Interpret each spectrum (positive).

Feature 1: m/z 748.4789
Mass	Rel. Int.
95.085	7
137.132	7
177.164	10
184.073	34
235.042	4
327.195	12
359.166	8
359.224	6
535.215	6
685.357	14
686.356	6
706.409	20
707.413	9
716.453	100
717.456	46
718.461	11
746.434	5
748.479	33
Precursor loses CH4O to 716.453. By mass alone: 95.085 C7H11+. Retention 1081 s.

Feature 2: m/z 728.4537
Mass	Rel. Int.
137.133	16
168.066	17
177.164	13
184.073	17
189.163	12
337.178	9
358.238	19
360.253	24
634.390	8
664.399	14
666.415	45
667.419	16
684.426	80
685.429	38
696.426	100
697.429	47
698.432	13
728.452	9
Precursor loses CH4O to 696.426. Retention 1064 s.

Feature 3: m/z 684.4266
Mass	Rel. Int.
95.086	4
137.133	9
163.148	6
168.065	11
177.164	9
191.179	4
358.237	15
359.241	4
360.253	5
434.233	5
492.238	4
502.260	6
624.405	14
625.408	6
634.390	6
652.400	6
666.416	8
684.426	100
Precursor loses H2O to 666.416, CH4O to 652.400, C2H4O2 to 624.405. By mass alone: 163.148 C12H19+, 95.086 C7H11+. Ranked ion formulas (unconfirmed): C43H58NO6+, score 0.45; C36H63NO9P+, score 0.39. Retention 1064 s.

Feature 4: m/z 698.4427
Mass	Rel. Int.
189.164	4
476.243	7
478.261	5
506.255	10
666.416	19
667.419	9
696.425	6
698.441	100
Precursor loses CH4O to 666.416. Ranked ion formulas (unconfirmed): C44H60NO6+, score 0.09. Retention 1083 s.

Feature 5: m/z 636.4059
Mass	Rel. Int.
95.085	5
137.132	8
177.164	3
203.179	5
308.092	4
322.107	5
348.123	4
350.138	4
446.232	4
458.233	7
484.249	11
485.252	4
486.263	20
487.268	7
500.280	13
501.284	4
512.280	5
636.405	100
By mass alone: 95.085 C7H11+. Ranked ion formulas (unconfirmed): C42H54NO4+, score 0.09. Retention 1057 s.

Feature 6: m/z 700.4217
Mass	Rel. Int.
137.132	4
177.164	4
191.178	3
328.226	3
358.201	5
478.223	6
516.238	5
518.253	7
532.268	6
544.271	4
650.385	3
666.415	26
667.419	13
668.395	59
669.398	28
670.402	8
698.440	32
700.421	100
Precursor loses CH4O to 668.395. Retention 1045 s.

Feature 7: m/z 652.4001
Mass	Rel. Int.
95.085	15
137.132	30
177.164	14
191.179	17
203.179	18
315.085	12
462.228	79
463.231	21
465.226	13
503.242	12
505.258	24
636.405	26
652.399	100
By mass alone: 95.085 C7H11+. Retention 1035 s.

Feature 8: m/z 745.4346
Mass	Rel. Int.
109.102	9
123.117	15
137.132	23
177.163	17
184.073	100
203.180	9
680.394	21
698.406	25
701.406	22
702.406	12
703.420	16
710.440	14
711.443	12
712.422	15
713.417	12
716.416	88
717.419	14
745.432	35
Precursor loses H2S to 711.443, C2H2O to 703.420. By mass alone: 123.117 C9H15+, 109.102 C8H13+. Retention 1035 s.

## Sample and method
Species: Ircinia (sponge)
Study design: Marine sponges of many genera from several tropical locations were profiled by LC-MS/MS to study bromotyrosine alkaloids and their link to the microbiome. The design is observational, comparing sponge genera, with technical replicate injections per specimen.
Extract: dichloromethane-methanol (1:1)
Method: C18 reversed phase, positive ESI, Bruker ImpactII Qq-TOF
Material: frozen sponge tissue
Setting: Solomon Islands
Study: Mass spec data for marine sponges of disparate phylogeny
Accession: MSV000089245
